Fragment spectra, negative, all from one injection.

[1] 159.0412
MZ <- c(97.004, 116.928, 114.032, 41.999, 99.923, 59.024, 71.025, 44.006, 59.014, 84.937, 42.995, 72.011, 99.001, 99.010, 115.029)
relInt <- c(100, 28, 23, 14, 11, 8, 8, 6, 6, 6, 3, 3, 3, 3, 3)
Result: By mass alone: 71.025 C2H3N2O-, 59.014 C2H3O2-. The spectrum may be mixed. Eluted at 3.0 min.

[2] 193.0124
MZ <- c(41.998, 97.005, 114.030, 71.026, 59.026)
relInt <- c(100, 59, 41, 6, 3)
annotation <- c("CNO- cyanate", NA, "C3H4N3O2-", "C2H3N2O-", NA)
Result: [M+Cl]- of C4H6N4O3, probably Allantoin, NC(=O)NC1N=C(O)N=C1O. Likely class: Azoles. Eluted at 3.0 min.
Structure candidates for C4H6N4O3 [M+Cl]-, most likely first: Allantoin, NC(=O)NC1N=C(O)N=C1O (89%); other (11%)

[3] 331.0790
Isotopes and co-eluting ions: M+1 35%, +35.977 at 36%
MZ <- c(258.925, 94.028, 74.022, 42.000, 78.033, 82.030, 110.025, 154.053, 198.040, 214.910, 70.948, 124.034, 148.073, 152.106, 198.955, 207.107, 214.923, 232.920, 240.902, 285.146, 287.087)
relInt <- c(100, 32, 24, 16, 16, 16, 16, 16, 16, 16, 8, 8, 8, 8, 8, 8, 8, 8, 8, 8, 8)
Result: By mass alone: 110.025 C5H4NO2-, 82.030 C4H4NO-. Eluted at 3.0 min.

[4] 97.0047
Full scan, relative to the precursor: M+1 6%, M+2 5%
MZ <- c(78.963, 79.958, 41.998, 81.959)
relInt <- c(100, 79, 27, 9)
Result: Reads as inorganic or metal-containing ion. Eluted at 3.0 min.

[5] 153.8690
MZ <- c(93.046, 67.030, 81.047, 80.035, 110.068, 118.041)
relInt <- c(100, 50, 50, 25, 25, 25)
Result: Unassigned. Eluted at 3.1 min.

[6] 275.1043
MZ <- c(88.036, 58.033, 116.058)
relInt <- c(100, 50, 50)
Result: Best ion formula, uncertain: C14H15N2O4-. Some main peaks are unassigned, so the spectrum may be mixed. Eluted at 3.1 min.

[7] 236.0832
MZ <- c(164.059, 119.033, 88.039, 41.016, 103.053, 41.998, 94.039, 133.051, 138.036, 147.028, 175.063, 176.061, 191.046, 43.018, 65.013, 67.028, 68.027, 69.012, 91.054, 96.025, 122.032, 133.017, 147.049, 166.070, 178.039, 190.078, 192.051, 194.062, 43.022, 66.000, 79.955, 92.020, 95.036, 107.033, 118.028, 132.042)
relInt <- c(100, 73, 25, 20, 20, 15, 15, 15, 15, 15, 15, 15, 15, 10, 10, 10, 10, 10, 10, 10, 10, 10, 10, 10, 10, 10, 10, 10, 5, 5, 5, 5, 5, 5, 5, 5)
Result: Precursor loses C2H4O2 to 176.061. By mass alone: 43.018 C2H3O-. Eluted at 3.1 min.

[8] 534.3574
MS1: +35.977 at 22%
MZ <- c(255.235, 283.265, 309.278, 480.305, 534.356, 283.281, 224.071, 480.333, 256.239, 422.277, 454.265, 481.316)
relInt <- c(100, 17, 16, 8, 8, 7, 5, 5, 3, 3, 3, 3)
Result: Best ion formula, uncertain: C27H53NO7P-. This ion alone may not settle the call. Eluted at 3.1 min.

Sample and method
Species: Homo sapiens
Instrument: ABI Sciex 6600 TripleTOF
Study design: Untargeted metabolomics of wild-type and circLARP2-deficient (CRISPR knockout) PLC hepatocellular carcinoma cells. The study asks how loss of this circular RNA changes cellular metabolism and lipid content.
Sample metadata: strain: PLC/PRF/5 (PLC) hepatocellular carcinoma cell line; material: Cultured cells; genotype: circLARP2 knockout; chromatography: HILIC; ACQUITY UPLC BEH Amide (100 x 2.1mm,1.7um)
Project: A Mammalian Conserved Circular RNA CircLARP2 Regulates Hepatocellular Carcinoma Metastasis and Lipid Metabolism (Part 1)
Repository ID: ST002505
